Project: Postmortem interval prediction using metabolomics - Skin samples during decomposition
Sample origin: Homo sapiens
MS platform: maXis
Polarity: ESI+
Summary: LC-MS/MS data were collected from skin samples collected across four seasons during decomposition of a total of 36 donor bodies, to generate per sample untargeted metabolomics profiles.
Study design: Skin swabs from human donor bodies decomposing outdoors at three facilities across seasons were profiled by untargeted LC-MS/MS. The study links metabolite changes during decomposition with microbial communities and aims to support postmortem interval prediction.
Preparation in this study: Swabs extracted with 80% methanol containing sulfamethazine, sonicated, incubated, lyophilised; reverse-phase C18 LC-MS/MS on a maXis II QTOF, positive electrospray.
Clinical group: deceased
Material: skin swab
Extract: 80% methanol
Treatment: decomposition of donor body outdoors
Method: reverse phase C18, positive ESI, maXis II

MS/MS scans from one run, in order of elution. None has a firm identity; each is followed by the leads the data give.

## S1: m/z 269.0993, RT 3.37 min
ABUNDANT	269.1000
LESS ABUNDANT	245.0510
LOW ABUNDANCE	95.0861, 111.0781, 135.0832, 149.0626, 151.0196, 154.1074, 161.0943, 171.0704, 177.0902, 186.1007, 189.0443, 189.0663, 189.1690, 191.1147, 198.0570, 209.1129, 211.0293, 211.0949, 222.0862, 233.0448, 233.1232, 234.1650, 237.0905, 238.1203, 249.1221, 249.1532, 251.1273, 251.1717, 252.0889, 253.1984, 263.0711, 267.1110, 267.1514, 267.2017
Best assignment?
Losses from the precursor: HCl to 233.1232. By mass alone: 95.0861 C7H11+.

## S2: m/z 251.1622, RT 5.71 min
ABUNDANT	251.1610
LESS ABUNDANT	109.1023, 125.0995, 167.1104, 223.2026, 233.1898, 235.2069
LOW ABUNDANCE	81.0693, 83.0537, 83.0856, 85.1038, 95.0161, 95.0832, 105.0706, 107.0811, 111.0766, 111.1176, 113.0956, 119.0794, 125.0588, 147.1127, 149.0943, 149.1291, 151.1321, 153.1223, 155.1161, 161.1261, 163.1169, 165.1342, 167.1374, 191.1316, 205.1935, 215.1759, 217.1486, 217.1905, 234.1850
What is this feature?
By mass alone: 111.1176 C8H15+, 109.1023 C8H13+, 83.0856 C6H11+.

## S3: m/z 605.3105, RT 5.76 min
ABUNDANT	337.1038 [C20H17O5+]
LESS ABUNDANT	261.1112 [C15H17O4+], 333.2041 [C20H29O4+], 338.1080, 365.1357 [C22H21O5+]
LOW ABUNDANCE	91.0529, 91.0733, 105.0376, 105.0682, 123.0761, 140.1142, 177.1083, 209.1100, 233.0678, 239.1236, 247.0597, 275.1270, 289.1409, 291.1987 [C18H27O3+], 293.2165, 309.2090, 334.2060, 335.2139, 336.2167, 337.1733, 345.1860, 350.2090, 365.0664, 366.1390, 371.2378, 397.1238, 421.2071, 603.2936, 603.3259, 603.3724, 603.4228
Annotation?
Tentative composition C36H45O8+. Confidence 0.54.
